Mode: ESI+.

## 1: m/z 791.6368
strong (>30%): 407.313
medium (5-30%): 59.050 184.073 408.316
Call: Likely the lipid MG 20:1 (C23H44O4, [2M+Na]+). This ion alone may not settle the call. Observed at 35.6 min.
Peak formulas, by exact mass: 59.050 C3H7O+ | 184.073 C9H12O4+• | 407.313 C23H44NaO4+

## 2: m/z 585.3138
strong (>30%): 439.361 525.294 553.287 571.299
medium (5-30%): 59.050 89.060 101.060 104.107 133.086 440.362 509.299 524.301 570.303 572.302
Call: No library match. No confident formula. Neutral losses: C2H4O2 to 525.294. By mass alone: 133.086 C6H13O3+, 104.107 C5H14NO+, 101.060 C5H9O2+, 89.060 C4H9O2+, 59.050 C3H7O+. Observed at 35.3 min.

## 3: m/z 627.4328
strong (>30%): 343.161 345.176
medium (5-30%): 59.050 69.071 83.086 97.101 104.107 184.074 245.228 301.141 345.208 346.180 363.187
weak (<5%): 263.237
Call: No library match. No confident formula. By mass alone: 104.107 C5H14NO+, 97.101 C7H13+, 83.086 C6H11+, 69.071 C5H9+, 59.050 C3H7O+. Observed at 35.6 min.

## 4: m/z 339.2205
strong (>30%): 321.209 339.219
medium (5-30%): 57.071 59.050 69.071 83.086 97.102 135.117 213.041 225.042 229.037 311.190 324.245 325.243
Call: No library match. No confident formula. Neutral losses: C2H4 to 311.190. By mass alone: 135.117 C10H15+, 97.102 C7H13+, 83.086 C6H11+, 69.071 C5H9+, 59.050 C3H7O+, 57.071 C4H9+. Observed at 35.2 min.

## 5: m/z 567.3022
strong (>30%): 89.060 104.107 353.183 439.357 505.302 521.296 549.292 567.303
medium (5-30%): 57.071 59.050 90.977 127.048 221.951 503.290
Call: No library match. No confident formula. Neutral losses: H2O to 549.292. By mass alone: 104.107 C5H14NO+, 89.060 C4H9O2+, 59.050 C3H7O+, 57.071 C4H9+. Observed at 35.2 min.

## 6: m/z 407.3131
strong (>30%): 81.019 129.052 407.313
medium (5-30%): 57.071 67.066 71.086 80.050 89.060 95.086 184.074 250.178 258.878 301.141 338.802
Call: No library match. No confident formula. By mass alone: 95.086 C7H11+, 89.060 C4H9O2+, 80.050 C5H6N+, 71.086 C5H11+, 57.071 C4H9+. Observed at 35.5 min.

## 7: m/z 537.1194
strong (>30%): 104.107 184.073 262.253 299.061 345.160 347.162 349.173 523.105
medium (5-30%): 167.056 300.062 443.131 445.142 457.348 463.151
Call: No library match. No confident formula. By mass alone: 104.107 C5H14NO+. Observed at 35.2 min.

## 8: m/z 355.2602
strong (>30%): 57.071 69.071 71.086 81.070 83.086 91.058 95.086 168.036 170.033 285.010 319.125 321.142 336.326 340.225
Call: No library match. No confident formula. By mass alone: 95.086 C7H11+, 83.086 C6H11+, 81.070 C6H9+, 71.086 C5H11+, 69.071 C5H9+, 57.071 C4H9+. Observed at 35.5 min.

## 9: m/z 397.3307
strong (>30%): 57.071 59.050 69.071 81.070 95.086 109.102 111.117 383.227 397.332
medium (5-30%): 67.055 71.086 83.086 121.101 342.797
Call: Likely formula C24H44O4 ([M+H]+, ion C24H45O4+). Observed at 35.4 min.
Peak formulas, by exact mass: 57.071 C4H9+ | 59.050 C3H7O+ | 67.055 C5H7+ | 69.071 C5H9+ | 71.086 C5H11+ | 81.070 C6H9+ | 83.086 C6H11+ | 95.086 C7H11+ | 109.102 C8H13+ | 111.117 C8H15+ | 121.101 C9H13+ | 397.332 C24H45O4+ (precursor)

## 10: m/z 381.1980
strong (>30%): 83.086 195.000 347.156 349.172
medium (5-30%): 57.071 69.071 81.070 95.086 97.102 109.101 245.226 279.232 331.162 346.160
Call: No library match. No confident formula. Neutral losses: CH4O to 349.172. By mass alone: 109.101 C8H13+, 97.102 C7H13+, 95.086 C7H11+, 83.086 C6H11+, 81.070 C6H9+, 69.071 C5H9+, 57.071 C4H9+. Observed at 35.3 min.

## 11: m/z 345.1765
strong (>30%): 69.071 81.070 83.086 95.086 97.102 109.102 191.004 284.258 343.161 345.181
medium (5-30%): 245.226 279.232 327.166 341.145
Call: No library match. Ranked ion formulas (unconfirmed): C14H25N4O6+ 0.73. The first would be C14H24N4O6 as [M+H]+. Assuming C14H25N4O6+: peaks explained: 327.166 C14H23N4O5+, 109.102 C8H13+, 97.102 C7H13+, 95.086 C7H11+, 83.086 C6H11+, 81.070 C6H9+, 69.071 C5H9+. Neutral losses: H2O to 327.166. Observed at 35.3 min.

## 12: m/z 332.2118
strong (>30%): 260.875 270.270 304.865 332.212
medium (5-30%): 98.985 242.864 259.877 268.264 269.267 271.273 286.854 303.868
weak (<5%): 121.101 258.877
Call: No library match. No confident formula. By mass alone: 121.101 C9H13+. Observed at 35.6 min.

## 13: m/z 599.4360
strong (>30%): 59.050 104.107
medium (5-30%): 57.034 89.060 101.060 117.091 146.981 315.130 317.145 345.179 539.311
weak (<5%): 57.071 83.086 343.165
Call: [M+H]+ of C30H62O11; a weak lead is CC(O)COC(C)COC(C)COC(C)COC(C)COCC(C)OCC(C)OCC(C)OCC(C)OCC(C)O or something close to it. Class: Organooxygen compounds. Observed at 35.4 min.
Peak formulas, by exact mass: 57.034 C3H5O+ | 57.071 C4H9+ | 59.050 C3H7O+ | 83.086 C6H11+ | 89.060 C4H9O2+ | 101.060 C5H9O2+ | 117.091 C6H13O2+ | 315.130 C11H23O10+ | 317.145 C11H25O10+
Candidates for C30H62O11 [M+H]+, with the chance of each: PPG (10), CC(O)COC(C)COC(C)COC(C)COC(C)COC(C)COC(C)COC(C)COC(C)COC(C)CO (0.30) | CC(O)COC(C)COC(C)COC(C)COC(C)COCC(C)OCC(C)OCC(C)OCC(C)OCC(C)O (0.09) | none of these (0.61)

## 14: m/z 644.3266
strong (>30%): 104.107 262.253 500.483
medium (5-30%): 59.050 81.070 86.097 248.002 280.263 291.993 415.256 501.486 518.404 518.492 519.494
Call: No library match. No confident formula. By mass alone: 104.107 C5H14NO+, 86.097 C5H12N+, 81.070 C6H9+. Observed at 35.7 min.

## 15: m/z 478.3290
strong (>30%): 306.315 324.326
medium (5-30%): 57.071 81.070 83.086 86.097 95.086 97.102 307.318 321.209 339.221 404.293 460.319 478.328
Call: A weak lead: LPE O-19:2, C24H48NO6P, [M+H]+. Observed at 35.7 min.
Peak formulas, by exact mass: 57.071 C4H9+ | 81.070 C6H9+ | 83.086 C6H11+ | 86.097 C5H12N+ | 95.086 C7H11+ | 97.102 C7H13+ | 306.315 C21H40N+ (loss of C3H9O6P) | 324.326 C21H42NO+ (loss of C3H7O5P) | 404.293 C21H43NO4P+ (loss of C3H6O2) | 460.319 C24H47NO5P+ (loss of H2O) | 478.328 C24H49NO6P+ (precursor)

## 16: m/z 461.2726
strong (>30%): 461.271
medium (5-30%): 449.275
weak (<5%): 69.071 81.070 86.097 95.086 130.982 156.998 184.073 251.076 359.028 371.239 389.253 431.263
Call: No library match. No confident formula. Neutral losses: CH2O to 431.263. By mass alone: 95.086 C7H11+, 86.097 C5H12N+, 81.070 C6H9+, 69.071 C5H9+. Observed at 35.6 min.

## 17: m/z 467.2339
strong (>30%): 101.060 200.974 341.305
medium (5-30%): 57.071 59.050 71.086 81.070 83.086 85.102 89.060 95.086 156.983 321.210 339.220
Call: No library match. No confident formula. By mass alone: 101.060 C5H9O2+, 95.086 C7H11+, 89.060 C4H9O2+, 85.102 C6H13+, 83.086 C6H11+, 81.070 C6H9+, 71.086 C5H11+, 59.050 C3H7O+. Observed at 35.2 min.

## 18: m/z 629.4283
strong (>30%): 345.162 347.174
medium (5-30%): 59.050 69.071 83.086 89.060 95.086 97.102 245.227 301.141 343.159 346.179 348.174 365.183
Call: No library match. No confident formula. By mass alone: 97.102 C7H13+, 95.086 C7H11+, 89.060 C4H9O2+, 83.086 C6H11+, 69.071 C5H9+, 59.050 C3H7O+. Observed at 35.5 min.

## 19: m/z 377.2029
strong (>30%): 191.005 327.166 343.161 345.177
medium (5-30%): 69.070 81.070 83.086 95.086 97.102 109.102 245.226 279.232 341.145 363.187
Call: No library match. No confident formula. Neutral losses: CH4O to 345.177. By mass alone: 109.102 C8H13+, 97.102 C7H13+, 95.086 C7H11+, 83.086 C6H11+, 81.070 C6H9+, 69.070 C5H9+. Observed at 35.3 min.

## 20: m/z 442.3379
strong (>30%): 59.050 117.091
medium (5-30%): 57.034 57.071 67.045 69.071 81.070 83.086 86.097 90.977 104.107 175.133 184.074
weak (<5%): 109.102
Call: Likely PPG (7), CC(O)COC(C)COC(C)COC(C)COC(C)COC(C)COC(C)CO or a close isomer (C21H44O8, [M+NH4]+). Class: Organooxygen compounds. Observed at 35.4 min.
Peak formulas, by exact mass: 57.034 C3H5O+ | 57.071 C4H9+ | 59.050 C3H7O+ | 69.071 C5H9+ | 81.070 C6H9+ | 83.086 C6H11+ | 109.102 C8H13+ | 117.091 C6H13O2+ | 175.133 C9H19O3+ | 184.074 C9H12O4+•
Candidates for C21H44O8 [M+NH4]+, with the chance of each: PPG (7), CC(O)COC(C)COC(C)COC(C)COC(C)COC(C)COC(C)CO (0.32) | CC(O)COCC(C)OCC(C)OCC(C)OCC(C)OCC(C)OCC(C)O (0.06) | none of these (0.62)

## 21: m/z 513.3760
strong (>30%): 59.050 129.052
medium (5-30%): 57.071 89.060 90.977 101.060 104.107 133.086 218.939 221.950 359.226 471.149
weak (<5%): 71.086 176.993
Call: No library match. No confident formula. By mass alone: 104.107 C5H14NO+, 101.060 C5H9O2+, 89.060 C4H9O2+, 59.050 C3H7O+, 57.071 C4H9+. Observed at 35.7 min.

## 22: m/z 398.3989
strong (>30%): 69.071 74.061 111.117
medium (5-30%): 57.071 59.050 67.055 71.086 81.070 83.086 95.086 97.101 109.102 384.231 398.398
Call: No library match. Ranked ion formulas (unconfirmed): C25H52NO2+ 0.86. The first would be C25H51NO2 as [M+H]+. Assuming C25H52NO2+: assigned ions: 111.117 C8H15+, 109.102 C8H13+, 97.101 C7H13+, 95.086 C7H11+, 83.086 C6H11+, 81.070 C6H9+, 74.061 C3H8NO+, 71.086 C5H11+, 69.071 C5H9+, 67.055 C5H7+, 59.050 C3H7O+, 57.071 C4H9+. Observed at 35.2 min.

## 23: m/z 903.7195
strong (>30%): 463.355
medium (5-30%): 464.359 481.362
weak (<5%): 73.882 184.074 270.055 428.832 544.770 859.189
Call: Ion formula probably C60H96NaO4+. Observed at 35.3 min.
Peak formulas, by exact mass: 463.355 C30H48NaO2+

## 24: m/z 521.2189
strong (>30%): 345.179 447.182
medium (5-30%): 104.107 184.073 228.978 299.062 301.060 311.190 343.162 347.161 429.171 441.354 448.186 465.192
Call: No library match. No confident formula. By mass alone: 104.107 C5H14NO+. Observed at 35.3 min.

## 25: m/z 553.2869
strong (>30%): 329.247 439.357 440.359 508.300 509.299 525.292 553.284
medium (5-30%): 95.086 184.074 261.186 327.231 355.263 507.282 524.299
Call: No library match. No confident formula. Neutral losses: CO to 525.292, CO2 to 509.299, CH2O2 to 507.282. By mass alone: 95.086 C7H11+. Observed at 35.2 min.

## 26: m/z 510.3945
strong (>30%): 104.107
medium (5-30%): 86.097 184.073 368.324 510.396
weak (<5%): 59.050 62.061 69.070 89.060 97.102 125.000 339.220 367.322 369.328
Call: Likely formula C26H56NO6P ([M+H]+, ion C26H57NO6P+). Class: Glycerophospholipids. Observed at 35.3 min.
Peak formulas, by exact mass: 86.097 C5H12N+ | 104.107 C5H14NO+ | 184.073 C5H15NO4P+ | 510.396 C26H57NO6P+ (precursor)

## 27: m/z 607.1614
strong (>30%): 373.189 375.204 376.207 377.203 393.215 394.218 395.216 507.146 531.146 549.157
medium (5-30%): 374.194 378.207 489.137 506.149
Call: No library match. No confident formula. Observed at 35.7 min.

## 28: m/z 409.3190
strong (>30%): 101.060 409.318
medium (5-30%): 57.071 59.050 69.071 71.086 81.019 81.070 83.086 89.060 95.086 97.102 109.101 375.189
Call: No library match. No confident formula. By mass alone: 109.101 C8H13+, 101.060 C5H9O2+, 97.102 C7H13+, 95.086 C7H11+, 89.060 C4H9O2+, 83.086 C6H11+, 81.070 C6H9+, 71.086 C5H11+, 69.071 C5H9+, 59.050 C3H7O+, 57.071 C4H9+. Observed at 35.7 min.

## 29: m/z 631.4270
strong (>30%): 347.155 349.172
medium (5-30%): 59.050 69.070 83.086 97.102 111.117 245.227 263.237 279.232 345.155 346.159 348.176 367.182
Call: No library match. No confident formula. By mass alone: 111.117 C8H15+, 97.102 C7H13+, 83.086 C6H11+, 69.070 C5H9+, 59.050 C3H7O+. Observed at 35.2 min.

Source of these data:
Sample origin: Bathymodiolus azoricus
Acquired on: Q Exactive
Preparation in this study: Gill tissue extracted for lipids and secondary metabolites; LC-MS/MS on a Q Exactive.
Material: gill tissue
Title: Bathymodiolus comp
Accession: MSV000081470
